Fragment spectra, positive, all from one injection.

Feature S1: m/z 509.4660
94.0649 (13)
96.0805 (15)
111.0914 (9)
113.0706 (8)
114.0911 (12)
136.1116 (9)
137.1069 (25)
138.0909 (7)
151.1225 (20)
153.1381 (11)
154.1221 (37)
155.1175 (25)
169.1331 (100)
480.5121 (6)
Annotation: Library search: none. Formula candidates: C31H61N2O3+ (score 0.43, explains 97%). By mass alone: 153.1381 C9H17N2+, 151.1225 C9H15N2+, 137.1069 C8H13N2+, 136.1116 C9H14N+, 113.0706 C5H9N2O+, 111.0914 C6H11N2+, 96.0805 C6H10N+, 94.0649 C6H8N+. Eluted at 3456 s.

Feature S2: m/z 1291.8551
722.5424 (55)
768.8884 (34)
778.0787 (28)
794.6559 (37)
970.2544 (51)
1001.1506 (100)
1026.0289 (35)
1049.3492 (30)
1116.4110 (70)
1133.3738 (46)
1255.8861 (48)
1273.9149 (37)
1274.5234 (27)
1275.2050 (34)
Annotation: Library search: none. No formula scored well. Losses from the precursor: HCl to 1255.8861. Eluted at 3464 s.

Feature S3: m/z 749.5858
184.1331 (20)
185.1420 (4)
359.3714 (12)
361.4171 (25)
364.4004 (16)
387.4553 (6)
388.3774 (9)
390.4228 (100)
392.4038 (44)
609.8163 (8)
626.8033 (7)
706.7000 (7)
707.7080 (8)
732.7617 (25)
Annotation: A weak lead: HexCer 34:1;O4, C40H77NO10, [M+NH4]+. Eluted at 3447 s.

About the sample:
Organism or sample type: Homo sapiens
Acquired on: LTQ Orbitrap Velos
Treatment: icMERS-CoV infection
Method: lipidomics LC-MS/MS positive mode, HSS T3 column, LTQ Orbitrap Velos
Material: primary human airway epithelial cells
Time: 24 h
Data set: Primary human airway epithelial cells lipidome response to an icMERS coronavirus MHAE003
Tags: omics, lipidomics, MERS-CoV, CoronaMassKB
